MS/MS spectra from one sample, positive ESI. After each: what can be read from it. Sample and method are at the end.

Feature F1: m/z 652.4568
355.1878 100% | 74.0970 95% | 337.1772 65% | 289.2161 42% = C19H29O2+ | 173.1325 36% | 271.2054 31% = C19H27O+ |
253.1948 29% = C19H25+ | 109.1015 26% = C8H13+ | 357.2036 19% | 339.1932 15% | 338.1822 14% | 95.0859 14% = C7H11+ |
191.1794 12% = C14H23+ | 207.1379 12% = C13H19O2+ | 310.1899 11% | 133.1011 11% | 123.1169 11% | 135.1169 10% |
57.0705 10% = C4H9+ | 121.1013 10% | 149.0960 10% = C10H13O+ | 151.1116 10% = C10H15O+ | 147.1169 9% | 290.2194 9% |
107.0859 9% = C8H11+ | 159.1169 9% | 163.1114 8% = C11H15O+ | 81.0704 8% = C6H9+ | 321.1817 7% | 272.2085 7% |
197.1328 7% = C15H17+ | 255.2101 7% = C19H27+ | 119.0858 6% = C9H11+ | 254.1981 6% | 131.0858 6% | 93.0704 6% = C7H9+
Best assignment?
Composition C40H62NO6+; not identified further. tR 10.3 min.

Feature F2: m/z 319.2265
109.1014 100% = C8H13+ | 191.1794 70% = C14H23+ | 95.0859 65% = C7H11+ | 319.2271 64% = C20H31O3+ precursor | 301.2159 58% = C20H29O2+ | 121.1013 56% |
123.1169 56% | 147.1169 52% | 81.0704 51% = C6H9+ | 107.0858 46% = C8H11+ | 273.2195 42% | 135.1169 42% |
133.1012 39% | 255.2100 38% | 93.0703 36% = C7H9+ | 69.0705 36% = C5H9+ | 58.0658 31% | 193.1223 29% = C12H17O2+ |
83.0860 28% = C6H11+ | 145.1012 26% | 151.1119 25% = C10H15O+ | 173.1327 25% | 159.1167 25% | 119.0856 25% = C9H11+ |
105.0701 23% = C8H9+ | 149.1326 22% = C11H17+ | 67.0548 22% = C5H7+ | 125.0963 22% = C8H13O+ | 171.1168 20% = C13H15+ | 161.1324 19% = C12H17+ |
185.1325 19% = C14H17+ | 57.0706 18% = C4H9+ | 109.0650 18% = C7H9O+ | 121.0649 17% = C8H9O+ | 55.0549 17% = C4H7+ | 199.1485 17% = C15H19+
Which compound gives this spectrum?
C20H31O3+; most likely C20H30O3 as [M+H]+. No structure assigned. tR 10.3 min.
Chance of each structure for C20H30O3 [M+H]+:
28% CC1(C)CCCC2(C)C1CCC1(C)OC(C(C=O)=CC=O)CC12
6% CC1=CC(=O)OC12CC1C(C)(CCC3C(C)(C)CCCC31C)O2
4% Zerumin A, C=C1CCC2C(C)(C)CCCC2(C)C1CC=C(C=O)CC(=O)O
4% Coronarin D, C=C1CCC2C(C)(C)CCCC2(C)C1CC=C1CC(O)OC1=O
58% something else

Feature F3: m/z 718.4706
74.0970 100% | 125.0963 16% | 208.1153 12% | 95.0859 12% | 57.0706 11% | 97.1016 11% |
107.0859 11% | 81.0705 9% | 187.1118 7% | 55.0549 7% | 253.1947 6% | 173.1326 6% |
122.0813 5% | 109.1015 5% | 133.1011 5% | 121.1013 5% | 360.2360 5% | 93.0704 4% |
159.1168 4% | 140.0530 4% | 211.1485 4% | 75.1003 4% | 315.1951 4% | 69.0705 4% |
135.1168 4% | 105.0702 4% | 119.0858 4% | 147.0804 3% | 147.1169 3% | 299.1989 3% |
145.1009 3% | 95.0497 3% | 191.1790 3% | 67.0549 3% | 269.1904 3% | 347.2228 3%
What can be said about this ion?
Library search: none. Formula: undetermined. By mass alone: 125.0963 C8H13O+, 122.0813 C4H12NO3+, 109.1015 C8H13+, 107.0859 C8H11+, 97.1016 C7H13+, 95.0859 C7H11+, 81.0705 C6H9+, 74.0970 C4H12N+. tR 10.3 min.

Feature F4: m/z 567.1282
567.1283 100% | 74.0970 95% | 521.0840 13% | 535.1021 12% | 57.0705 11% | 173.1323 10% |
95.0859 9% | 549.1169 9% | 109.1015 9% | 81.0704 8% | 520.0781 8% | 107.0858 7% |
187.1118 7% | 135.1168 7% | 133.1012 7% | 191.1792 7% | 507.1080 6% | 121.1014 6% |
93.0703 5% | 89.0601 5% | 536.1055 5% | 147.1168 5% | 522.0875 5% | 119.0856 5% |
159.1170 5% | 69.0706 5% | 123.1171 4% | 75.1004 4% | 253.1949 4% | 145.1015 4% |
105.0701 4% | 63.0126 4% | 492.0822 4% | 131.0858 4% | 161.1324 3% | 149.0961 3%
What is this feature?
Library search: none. Formula: undetermined. Mass differences fit CH4O to 535.1021. By mass alone: 109.1015 C8H13+, 107.0858 C8H11+, 95.0859 C7H11+, 93.0703 C7H9+, 89.0601 C4H9O2+, 81.0704 C6H9+, 74.0970 C4H12N+. tR 10.3 min.

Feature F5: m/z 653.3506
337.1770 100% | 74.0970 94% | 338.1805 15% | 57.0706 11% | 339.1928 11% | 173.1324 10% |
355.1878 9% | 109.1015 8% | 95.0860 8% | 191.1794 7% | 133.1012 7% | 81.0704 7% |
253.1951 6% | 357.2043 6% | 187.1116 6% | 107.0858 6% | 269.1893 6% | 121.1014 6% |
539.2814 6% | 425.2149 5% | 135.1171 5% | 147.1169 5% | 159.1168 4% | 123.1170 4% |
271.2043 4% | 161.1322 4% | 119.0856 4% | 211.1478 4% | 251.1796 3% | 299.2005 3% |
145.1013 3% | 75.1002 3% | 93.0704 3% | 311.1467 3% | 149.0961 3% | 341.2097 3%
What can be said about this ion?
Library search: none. Formula: undetermined. By mass alone: 109.1015 C8H13+, 107.0858 C8H11+, 95.0860 C7H11+, 81.0704 C6H9+, 74.0970 C4H12N+. tR 10.3 min.

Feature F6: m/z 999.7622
511.3783 100% = C33H51O4+ | 512.3817 31% | 514.3286 17% | 74.0969 10% | 513.3780 6% | 337.1764 5% |
473.2987 5% | 509.3221 4% = C39H41+ | 109.1011 4% = C8H13+ | 491.3101 4% | 475.3179 4% = C30H44NaO3+ | 552.3981 4% |
193.1199 4% | 133.1013 4% | 95.0859 4% | 303.3190 3% | 107.0856 3% | 122.0812 3% |
515.3307 3% | 93.0704 3% | 81.0703 3% | 375.2145 3% | 135.1162 2% | 547.3545 2% |
533.3243 2% | 159.1164 2% | 115.0753 2% | 299.2018 2% | 147.0802 2% | 149.0959 2% |
529.3554 2% | 380.2200 2% | 315.1954 2% | 493.3311 2% | 119.0857 2% | 489.2943 2%
Identity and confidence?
Best ion formula, uncertain: C62H104NaO8+. tR 10.3 min.

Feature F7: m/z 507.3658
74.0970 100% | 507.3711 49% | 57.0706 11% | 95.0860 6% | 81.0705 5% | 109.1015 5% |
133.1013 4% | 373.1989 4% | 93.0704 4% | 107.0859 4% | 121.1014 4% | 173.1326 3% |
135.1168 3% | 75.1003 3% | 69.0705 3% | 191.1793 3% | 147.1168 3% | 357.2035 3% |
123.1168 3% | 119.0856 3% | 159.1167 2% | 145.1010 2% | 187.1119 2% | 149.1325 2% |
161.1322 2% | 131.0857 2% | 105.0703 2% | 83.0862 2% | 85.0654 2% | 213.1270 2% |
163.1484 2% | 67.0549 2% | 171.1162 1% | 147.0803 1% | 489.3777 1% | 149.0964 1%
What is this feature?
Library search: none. Formula: undetermined. By mass alone: 95.0860 C7H11+, 74.0970 C4H12N+. tR 10.3 min.

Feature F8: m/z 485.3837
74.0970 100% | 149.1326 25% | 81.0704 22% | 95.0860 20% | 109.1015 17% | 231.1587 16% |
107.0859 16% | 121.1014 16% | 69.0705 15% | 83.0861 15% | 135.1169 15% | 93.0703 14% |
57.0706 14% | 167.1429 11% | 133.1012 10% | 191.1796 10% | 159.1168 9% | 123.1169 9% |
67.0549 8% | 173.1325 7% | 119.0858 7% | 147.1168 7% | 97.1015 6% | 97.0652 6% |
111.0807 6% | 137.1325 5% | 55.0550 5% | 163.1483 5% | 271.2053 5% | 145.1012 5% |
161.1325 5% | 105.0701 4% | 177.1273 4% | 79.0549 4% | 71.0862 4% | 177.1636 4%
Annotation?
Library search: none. Formula: undetermined. By mass alone: 167.1429 C11H19O+, 149.1326 C11H17+, 137.1325 C10H17+, 119.0858 C9H11+, 111.0807 C7H11O+, 109.1015 C8H13+, 107.0859 C8H11+, 97.1015 C7H13+, 97.0652 C6H9O+, 95.0860 C7H11+, 93.0703 C7H9+, 83.0861 C6H11+, 81.0704 C6H9+. tR 10.3 min.

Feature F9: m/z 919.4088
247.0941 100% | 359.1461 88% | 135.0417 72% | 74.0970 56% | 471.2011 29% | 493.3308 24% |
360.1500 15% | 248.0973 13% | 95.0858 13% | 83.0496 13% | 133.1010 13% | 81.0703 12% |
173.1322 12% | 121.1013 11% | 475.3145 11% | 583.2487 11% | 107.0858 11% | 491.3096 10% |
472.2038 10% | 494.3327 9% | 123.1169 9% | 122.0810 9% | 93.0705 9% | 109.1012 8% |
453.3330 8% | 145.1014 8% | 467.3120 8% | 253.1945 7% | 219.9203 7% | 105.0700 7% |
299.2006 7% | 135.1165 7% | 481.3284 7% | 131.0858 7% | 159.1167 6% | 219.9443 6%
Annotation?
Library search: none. Formula: undetermined. By mass alone: 122.0810 C4H12NO3+, 109.1012 C8H13+, 107.0858 C8H11+, 105.0700 C8H9+, 95.0858 C7H11+, 93.0705 C7H9+, 83.0496 C5H7O+, 81.0703 C6H9+. tR 10.3 min.

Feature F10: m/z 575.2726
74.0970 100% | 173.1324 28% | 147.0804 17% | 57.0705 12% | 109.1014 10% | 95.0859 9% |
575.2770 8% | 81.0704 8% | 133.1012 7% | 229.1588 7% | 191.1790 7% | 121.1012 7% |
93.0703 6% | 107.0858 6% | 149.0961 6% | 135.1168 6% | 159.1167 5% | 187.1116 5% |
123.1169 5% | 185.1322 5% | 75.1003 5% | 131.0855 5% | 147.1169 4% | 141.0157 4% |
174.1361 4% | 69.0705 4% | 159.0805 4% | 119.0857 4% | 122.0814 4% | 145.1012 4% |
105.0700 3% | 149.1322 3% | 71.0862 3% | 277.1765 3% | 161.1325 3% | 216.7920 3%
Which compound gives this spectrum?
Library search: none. Tentative formulas, best first: C31H40N2NaO7+ (83% of fragment height). By mass alone: 149.0961 C10H13O+, 147.0804 C10H11O+, 109.1014 C8H13+, 107.0858 C8H11+, 95.0859 C7H11+, 93.0703 C7H9+, 81.0704 C6H9+, 74.0970 C4H12N+. tR 10.4 min.

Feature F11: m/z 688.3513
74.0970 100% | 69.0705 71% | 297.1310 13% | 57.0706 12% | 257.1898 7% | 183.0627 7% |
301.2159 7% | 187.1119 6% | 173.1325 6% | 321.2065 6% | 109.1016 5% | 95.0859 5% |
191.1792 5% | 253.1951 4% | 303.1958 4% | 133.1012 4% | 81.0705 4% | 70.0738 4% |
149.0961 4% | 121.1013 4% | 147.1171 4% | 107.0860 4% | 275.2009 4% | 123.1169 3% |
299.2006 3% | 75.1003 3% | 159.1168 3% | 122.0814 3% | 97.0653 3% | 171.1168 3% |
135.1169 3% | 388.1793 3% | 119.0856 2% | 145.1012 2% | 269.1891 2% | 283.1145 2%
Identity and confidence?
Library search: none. Formula: undetermined. By mass alone: 109.1016 C8H13+, 95.0859 C7H11+. tR 10.4 min.

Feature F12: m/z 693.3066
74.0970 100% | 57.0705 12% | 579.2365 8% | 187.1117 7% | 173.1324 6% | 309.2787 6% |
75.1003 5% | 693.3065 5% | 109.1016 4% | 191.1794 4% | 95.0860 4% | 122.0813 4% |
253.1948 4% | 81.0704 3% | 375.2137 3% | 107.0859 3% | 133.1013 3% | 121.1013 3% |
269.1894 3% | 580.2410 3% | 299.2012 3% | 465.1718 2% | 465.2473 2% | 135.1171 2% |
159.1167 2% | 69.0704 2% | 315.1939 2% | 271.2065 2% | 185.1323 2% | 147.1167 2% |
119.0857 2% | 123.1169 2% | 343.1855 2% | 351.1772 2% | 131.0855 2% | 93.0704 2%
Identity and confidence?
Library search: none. Formula: undetermined. By mass alone: 74.0970 C4H12N+. tR 10.4 min.

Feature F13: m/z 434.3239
434.3236 100% = C24H45NNaO4+ precursor | 109.1014 2% = C8H13+ | 133.1011 2% | 81.0706 2% = C6H9+ | 95.0859 1% = C7H11+ | 123.1170 1% |
135.1168 1% | 107.0857 1% = C8H11+ | 83.0859 1% = C6H11+ | 121.1012 1% | 131.0858 1% | 159.1170 1% |
74.0969 1% = C4H12N+ | 283.2051 1% | 173.1323 1% | 119.0858 1% = C9H11+ | 93.0702 1% = C7H9+ | 145.1013 1% |
147.1170 1% | 69.0703 1% = C5H9+ | 149.1321 1% = C11H17+ | 67.0549 1% = C5H7+ | 175.1478 1% = C13H19+ | 187.1489 1% = C14H19+ |
126.0531 1% = C4H9NNaO2+ | 152.0326 1% = C5H7NNaO3+
Which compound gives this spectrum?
C24H45NNaO4+; most likely C24H45NO4 as [M+Na]+. No structure assigned. This ion alone may not settle the call. tR 10.4 min.

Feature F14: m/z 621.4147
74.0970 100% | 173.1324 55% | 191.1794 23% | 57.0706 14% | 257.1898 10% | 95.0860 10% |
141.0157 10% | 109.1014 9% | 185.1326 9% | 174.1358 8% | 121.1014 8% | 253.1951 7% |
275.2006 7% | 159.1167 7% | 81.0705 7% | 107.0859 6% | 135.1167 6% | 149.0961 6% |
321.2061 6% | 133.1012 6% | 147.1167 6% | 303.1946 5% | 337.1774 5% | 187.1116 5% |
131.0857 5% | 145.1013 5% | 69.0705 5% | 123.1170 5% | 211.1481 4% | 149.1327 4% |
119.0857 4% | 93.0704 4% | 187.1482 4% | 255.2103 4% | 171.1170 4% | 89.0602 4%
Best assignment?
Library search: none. Formula: undetermined. By mass alone: 149.0961 C10H13O+, 109.1014 C8H13+, 107.0859 C8H11+, 95.0860 C7H11+, 81.0705 C6H9+, 74.0970 C4H12N+. tR 10.4 min.

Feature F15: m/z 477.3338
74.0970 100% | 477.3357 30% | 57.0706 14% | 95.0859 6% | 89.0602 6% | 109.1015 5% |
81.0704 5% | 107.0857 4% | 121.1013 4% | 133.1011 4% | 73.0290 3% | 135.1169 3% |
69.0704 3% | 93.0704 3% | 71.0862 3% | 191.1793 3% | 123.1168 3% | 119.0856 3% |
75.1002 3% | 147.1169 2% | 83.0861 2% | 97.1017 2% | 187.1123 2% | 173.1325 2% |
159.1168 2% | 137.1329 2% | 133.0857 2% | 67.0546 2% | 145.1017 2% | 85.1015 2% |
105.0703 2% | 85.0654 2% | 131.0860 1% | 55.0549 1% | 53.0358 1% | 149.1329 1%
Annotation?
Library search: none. Formula: undetermined. By mass alone: 109.1015 C8H13+, 95.0859 C7H11+, 89.0602 C4H9O2+, 81.0704 C6H9+, 74.0970 C4H12N+. tR 10.5 min.

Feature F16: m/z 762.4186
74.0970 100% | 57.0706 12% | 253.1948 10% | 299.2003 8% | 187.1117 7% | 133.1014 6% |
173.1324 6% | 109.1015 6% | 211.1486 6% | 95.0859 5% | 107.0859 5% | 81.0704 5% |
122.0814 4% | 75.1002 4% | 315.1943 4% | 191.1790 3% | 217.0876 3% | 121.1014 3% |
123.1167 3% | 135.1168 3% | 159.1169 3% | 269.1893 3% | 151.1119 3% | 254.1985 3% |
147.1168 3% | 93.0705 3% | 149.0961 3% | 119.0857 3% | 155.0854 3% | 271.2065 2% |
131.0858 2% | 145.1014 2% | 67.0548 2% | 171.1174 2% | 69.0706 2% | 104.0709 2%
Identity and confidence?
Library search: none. Formula: undetermined. By mass alone: 109.1015 C8H13+, 74.0970 C4H12N+. tR 10.5 min.

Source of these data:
Source given for the study: environmental samples
Mass spectrometer: Q Exactive HF
Preparation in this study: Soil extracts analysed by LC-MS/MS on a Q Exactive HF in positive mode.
Method: positive mode LC-MS/MS, Q Exactive HF
Setting: forest
Material: forest soil
Project: Tuebingen Forest Soil Meta-Metabolome
MassIVE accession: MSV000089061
